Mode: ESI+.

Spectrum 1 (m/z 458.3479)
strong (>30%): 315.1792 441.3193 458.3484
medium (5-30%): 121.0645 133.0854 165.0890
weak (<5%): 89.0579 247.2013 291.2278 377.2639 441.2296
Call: Losses from the precursor: NH3 to 441.3193. Formula: undetermined. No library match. RT 1.5 min.

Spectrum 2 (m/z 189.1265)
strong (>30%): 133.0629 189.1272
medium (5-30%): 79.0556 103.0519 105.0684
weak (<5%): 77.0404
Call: Best ion formula, uncertain: C13H17O+. This spectrum alone may not be enough to confirm it. RT 1.5 min.

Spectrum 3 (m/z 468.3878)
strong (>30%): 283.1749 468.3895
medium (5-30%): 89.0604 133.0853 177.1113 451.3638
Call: [M+NH4]+ of C24H50O7; a weak lead is Hexaethylene glycol monododecyl ether, CCCCCCCCCCCCOCCOCCOCCOCCOCCOCCO or something close to it. Class: Organooxygen compounds. RT 1.6 min.
Fragment ions: 468.3895 C24H54NO7+ (precursor); 451.3638 C24H51O7+ (loss of NH3); 283.1749 C12H27O7+ (loss of C12H27N)
Structure candidates for C24H50O7 [M+NH4]+, most likely first: 36% Hexaethylene glycol monododecyl ether, CCCCCCCCCCCCOCCOCCOCCOCCOCCOCCO; 4% CCCCCCCCCCC(C)OCCOCCOCCOCCOCCOCCO (in silico); 3% CCCCCCCC(CCCC)OCCOCCOCCOCCOCCOCCO; 57% other

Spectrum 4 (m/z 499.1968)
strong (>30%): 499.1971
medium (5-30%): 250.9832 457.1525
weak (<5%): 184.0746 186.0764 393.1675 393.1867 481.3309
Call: Best ion formula, uncertain: C22H38NaO7P2+. This ion alone may not settle the call. RT 1.6 min.
Fragment ions: 499.1971 C22H38NaO7P2+ (precursor); 457.1525 C19H32NaO7P2+ (loss of C3H6); 250.9832 C5H10NaO6P2+

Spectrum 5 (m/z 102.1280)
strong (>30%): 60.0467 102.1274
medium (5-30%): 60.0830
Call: Best ion formula, uncertain: C6H16N+. RT 1.5 min.

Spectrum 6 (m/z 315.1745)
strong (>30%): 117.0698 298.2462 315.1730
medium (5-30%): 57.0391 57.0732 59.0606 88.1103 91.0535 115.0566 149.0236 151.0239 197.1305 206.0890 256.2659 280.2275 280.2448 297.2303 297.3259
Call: Best ion formula, uncertain: C23H23O+. This scan alone may not settle the call. RT 1.6 min.
Fragment ions: 315.1730 C23H23O+ (precursor); 117.0698 C9H9+ (loss of C14H14O); 91.0535 C7H7+

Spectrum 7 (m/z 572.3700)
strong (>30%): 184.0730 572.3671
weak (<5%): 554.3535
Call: Best ion formula, uncertain: C30H55NO7P+. Class: Glycerophospholipids. RT 1.6 min.
Fragment ions: 572.3671 C30H55NO7P+ (precursor); 184.0730 C5H15NO4P+

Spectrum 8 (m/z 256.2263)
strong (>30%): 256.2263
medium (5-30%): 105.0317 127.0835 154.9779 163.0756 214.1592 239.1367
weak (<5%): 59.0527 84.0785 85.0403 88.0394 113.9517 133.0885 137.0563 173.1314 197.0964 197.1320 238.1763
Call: Small ions: 88.0394 C3H6NO2+. Formula: undetermined. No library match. RT 1.6 min.

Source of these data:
Method: QTOF positive mode
Run type: pooled QC
Data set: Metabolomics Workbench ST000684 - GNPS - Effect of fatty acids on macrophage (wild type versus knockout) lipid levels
